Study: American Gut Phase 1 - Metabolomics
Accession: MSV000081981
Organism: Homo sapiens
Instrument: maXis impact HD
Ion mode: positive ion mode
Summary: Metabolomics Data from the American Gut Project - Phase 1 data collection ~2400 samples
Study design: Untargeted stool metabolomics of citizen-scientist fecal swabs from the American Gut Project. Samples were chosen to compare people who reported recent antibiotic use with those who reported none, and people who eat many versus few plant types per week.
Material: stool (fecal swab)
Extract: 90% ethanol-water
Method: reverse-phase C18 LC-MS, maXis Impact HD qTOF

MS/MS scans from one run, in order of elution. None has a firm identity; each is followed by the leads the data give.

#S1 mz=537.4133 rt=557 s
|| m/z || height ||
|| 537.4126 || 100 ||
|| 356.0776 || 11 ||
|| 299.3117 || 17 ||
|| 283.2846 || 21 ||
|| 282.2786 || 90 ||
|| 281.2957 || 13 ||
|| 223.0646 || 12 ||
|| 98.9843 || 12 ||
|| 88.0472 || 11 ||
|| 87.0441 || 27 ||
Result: Ion formula probably C30H58NaO6+. Another ion of the same compound would help confirm this.

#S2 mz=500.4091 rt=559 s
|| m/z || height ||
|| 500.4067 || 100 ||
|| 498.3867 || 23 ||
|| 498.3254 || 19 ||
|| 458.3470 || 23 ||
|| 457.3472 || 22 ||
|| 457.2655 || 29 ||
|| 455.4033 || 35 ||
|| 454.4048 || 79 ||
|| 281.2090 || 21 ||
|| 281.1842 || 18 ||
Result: Ion formula probably C32H54NO3+. A better scan would help confirm this. Some main peaks are unassigned, so the spectrum may be mixed.

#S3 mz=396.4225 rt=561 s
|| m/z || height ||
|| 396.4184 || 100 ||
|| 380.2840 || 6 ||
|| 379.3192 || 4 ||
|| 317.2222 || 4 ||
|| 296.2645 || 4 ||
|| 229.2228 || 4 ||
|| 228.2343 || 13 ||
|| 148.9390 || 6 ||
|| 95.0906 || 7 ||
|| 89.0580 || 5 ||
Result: Ion formula probably C26H54NO+. A better scan would help confirm this.

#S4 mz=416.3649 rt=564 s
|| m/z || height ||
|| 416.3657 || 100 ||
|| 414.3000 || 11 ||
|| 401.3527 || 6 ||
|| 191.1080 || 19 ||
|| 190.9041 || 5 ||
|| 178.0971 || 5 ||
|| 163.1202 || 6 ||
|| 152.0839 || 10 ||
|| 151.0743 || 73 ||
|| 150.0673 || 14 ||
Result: No confident match or formula.

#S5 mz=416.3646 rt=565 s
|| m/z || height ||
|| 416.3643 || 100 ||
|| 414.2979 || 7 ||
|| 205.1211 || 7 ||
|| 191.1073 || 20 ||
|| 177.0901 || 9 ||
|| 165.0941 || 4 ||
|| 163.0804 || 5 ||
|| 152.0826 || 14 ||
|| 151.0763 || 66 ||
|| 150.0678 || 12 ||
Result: Candidate ion formulas, none certain: C24H51NO2P+, score 0.10.

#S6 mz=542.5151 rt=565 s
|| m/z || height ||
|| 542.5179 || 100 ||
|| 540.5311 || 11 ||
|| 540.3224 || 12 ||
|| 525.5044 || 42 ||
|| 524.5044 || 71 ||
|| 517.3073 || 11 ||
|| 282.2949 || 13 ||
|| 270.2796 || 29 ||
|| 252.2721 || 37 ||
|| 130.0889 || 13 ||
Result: Mass differences fit H2O to 524.5044.

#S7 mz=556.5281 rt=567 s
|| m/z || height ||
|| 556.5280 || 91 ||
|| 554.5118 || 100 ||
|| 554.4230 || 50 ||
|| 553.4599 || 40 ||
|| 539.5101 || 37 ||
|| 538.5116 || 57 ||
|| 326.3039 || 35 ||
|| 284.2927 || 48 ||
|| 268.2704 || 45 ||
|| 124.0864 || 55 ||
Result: Ion formula probably C34H70NO4+. Some main peaks are unassigned, so the spectrum may be mixed.

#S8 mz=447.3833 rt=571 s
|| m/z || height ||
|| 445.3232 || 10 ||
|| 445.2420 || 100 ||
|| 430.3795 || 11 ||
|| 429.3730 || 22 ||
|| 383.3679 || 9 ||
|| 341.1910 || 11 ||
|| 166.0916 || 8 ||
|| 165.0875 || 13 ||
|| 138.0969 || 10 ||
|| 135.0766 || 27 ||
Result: C29H51O3+; most likely C29H50O3 as [M+H]+. No structure assigned. Some main peaks are unassigned, so the spectrum may be mixed.
